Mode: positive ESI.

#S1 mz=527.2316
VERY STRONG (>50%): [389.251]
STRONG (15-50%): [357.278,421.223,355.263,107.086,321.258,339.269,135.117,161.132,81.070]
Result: Tentative formulas, best first: C26H39O9S+ (92% of fragment height). By mass alone: 161.132 C12H17+, 135.117 C10H15+, 107.086 C8H11+, 81.070 C6H9+. Observed at 7.3 min.

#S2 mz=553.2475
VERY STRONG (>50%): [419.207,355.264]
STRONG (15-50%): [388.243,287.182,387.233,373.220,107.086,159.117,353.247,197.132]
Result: By mass alone: 159.117 C12H15+, 107.086 C8H11+. Observed at 7.3 min.

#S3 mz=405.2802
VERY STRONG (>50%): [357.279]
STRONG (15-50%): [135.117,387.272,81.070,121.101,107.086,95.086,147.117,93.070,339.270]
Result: Tentative formulas, best first: C28H37O2+ (90% of fragment height). Under C28H37O2+: fragments: 147.117 C11H15+, 135.117 C10H15+, 107.086 C8H11+, 95.086 C7H11+, 93.070 C7H9+, 81.070 C6H9+. Observed at 7.5 min.

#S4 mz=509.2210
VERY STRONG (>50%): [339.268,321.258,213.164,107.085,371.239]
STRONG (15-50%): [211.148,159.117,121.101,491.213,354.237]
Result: Tentative formulas, best first: C26H37O8S+ (90% of fragment height). Under C26H37O8S+: fragments: 339.268 C24H35O+, 321.258 C24H33+, 213.164 C16H21+, 211.148 C16H19+, 159.117 C12H15+, 107.085 C8H11+. Observed at 7.4 min.

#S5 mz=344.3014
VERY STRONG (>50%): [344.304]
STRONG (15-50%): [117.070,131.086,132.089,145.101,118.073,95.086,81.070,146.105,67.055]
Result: By mass alone: 131.086 C10H11+, 117.070 C9H9+, 95.086 C7H11+, 81.070 C6H9+, 67.055 C5H7+. Observed at 7.5 min.

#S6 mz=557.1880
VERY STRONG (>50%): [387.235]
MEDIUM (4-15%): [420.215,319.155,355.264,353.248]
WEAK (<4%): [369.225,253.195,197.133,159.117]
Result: Tentative formulas, best first: C26H37O9S2+ (89% of fragment height). Top candidate: [M+H]+ of C26H36O9S2. Under C26H37O9S2+: fragments: 387.235 C24H35O2S+, 355.264 C24H35O2+, 353.248 C24H33O2+. Observed at 7.3 min.

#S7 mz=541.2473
VERY STRONG (>50%): [389.251 [C24H37O2S+ loss of C3H4O7]]
STRONG (15-50%): [357.279 [C24H37O2+ loss of C3H4O7S],421.224 [C20H37O7S+ loss of C7H4O2],355.262 [C24H35O2+ loss of C3H6O7S],371.241 [C24H35OS+ loss of C3H6O8],321.257 [C24H33+]]
MEDIUM (4-15%): [107.086 [C8H11+],69.034 [C4H5O+],147.117 [C11H15+],121.101]
Result: Best ion formula, uncertain: C27H41O9S+. Observed at 7.6 min.

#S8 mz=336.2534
VERY STRONG (>50%): [220.170 [C14H22NO+ loss of C6H12O2],248.201 [C16H26NO+ loss of C4H8O2]]
STRONG (15-50%): [336.254 [precursor],180.146,57.070 [C4H9+],179.143 [C12H19O+ loss of C8H15NO2],85.065 [C5H9O+]]
MEDIUM (4-15%): [252.197 [C15H26NO2+ loss of C5H8O],94.065 [C6H8N+],304.226]
Result: Ion C20H34NO3+, likely [M+H]+ of C20H33NO3; structure open. Observed at 7.3 min.

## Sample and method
Source given for the study: environmental samples
MS platform: Q Exactive
Preparation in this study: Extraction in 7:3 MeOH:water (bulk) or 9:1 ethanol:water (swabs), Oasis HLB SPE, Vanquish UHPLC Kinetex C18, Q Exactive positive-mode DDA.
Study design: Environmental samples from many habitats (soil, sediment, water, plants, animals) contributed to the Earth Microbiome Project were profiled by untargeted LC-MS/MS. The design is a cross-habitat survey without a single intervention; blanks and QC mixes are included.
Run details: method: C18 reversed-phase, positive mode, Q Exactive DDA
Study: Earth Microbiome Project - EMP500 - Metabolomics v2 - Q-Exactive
